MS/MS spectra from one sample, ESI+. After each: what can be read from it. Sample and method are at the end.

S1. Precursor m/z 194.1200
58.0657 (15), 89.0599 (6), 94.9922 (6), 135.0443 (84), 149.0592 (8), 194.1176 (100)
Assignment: Tentative composition C11H16NO2+. A better scan would help confirm this. RT 701 s.
Annotated peaks: 194.1176: precursor; 149.0592: C9H9O2+ (loss of C2H7N); 135.0443: C8H7O2+ (loss of C3H9N); 58.0657: C3H8N+

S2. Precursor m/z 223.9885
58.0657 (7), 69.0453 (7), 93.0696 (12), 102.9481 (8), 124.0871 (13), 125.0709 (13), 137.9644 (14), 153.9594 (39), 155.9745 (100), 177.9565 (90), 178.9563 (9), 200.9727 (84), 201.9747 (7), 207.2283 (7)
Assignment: Likely inorganic or metal-containing ion. RT 706 s.

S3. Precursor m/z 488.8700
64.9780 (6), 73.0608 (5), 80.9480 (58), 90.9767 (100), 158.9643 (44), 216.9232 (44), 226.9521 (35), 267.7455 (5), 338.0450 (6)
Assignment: Likely inorganic or metal-containing ion. RT 705 s.

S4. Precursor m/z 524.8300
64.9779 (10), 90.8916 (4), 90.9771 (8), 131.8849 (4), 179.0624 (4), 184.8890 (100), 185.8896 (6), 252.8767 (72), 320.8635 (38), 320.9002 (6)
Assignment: Likely inorganic or metal-containing ion. A better scan would help confirm this. RT 705 s.

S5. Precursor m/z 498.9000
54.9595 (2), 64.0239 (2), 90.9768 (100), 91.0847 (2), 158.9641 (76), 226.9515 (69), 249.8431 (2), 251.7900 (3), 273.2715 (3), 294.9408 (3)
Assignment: Reads as salt cluster ion (C7H3O10F6Na6+). RT 694 s.

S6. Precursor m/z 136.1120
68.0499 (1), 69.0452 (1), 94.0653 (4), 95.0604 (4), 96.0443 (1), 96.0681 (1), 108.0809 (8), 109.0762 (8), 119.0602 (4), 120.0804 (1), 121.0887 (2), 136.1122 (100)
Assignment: Composition C9H14N+; not identified further. RT 705 s.

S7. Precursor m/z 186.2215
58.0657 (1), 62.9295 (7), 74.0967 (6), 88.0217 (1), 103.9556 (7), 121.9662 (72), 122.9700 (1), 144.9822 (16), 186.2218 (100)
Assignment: Tentative composition C12H28N+. RT 706 s.

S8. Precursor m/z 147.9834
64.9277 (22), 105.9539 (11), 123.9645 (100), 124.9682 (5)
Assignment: Likely inorganic or metal-containing ion. RT 696 s.

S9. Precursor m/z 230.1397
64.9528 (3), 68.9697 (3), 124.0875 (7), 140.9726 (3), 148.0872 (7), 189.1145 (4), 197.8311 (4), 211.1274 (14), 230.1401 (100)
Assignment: Composition C12H16N5+; not identified further. A better scan would help confirm this. RT 703 s.

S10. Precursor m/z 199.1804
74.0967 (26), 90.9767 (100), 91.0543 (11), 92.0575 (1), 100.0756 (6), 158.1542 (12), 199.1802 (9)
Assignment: Tentative composition C11H23N2O+. Much of the strong signal is not assigned to this ion. RT 693 s.

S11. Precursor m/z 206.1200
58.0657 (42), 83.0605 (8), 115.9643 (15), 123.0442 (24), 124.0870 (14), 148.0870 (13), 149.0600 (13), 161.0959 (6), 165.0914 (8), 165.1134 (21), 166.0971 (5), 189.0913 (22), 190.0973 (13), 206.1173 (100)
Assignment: Composition C12H16NO2+; not identified further. A better scan would help confirm this. RT 706 s.
Annotated peaks: 206.1173: precursor; 189.0913: C12H13O2+ (loss of NH3); 165.0914: C10H13O2+ (loss of C2H3N); 161.0959: C11H13O+ (loss of CH3NO); 149.0600: C9H9O2+ (loss of C3H7N); 123.0442: C7H7O2+ (loss of C5H9N); 58.0657: C3H8N+

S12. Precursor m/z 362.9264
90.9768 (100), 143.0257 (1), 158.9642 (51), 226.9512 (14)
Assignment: Reads as salt cluster ion (C5H5O10Na6+). RT 697 s.

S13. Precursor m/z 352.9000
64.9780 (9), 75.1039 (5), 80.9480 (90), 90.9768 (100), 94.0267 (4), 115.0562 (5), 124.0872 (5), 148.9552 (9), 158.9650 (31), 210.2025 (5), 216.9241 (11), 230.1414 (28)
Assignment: Likely inorganic or metal-containing ion. RT 706 s.

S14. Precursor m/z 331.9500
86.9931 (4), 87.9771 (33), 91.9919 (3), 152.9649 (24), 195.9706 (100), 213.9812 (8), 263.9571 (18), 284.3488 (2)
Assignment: Likely inorganic or metal-containing ion. RT 698 s.

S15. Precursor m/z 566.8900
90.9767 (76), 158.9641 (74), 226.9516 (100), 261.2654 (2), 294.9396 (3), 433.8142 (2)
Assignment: Likely inorganic or metal-containing ion. RT 702 s.

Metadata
Mass spectrometer: Q Exactive
Preparation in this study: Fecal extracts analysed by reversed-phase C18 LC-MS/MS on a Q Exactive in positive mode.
Run type: standard
Title: ONR Primary - Rat - fecal
MassIVE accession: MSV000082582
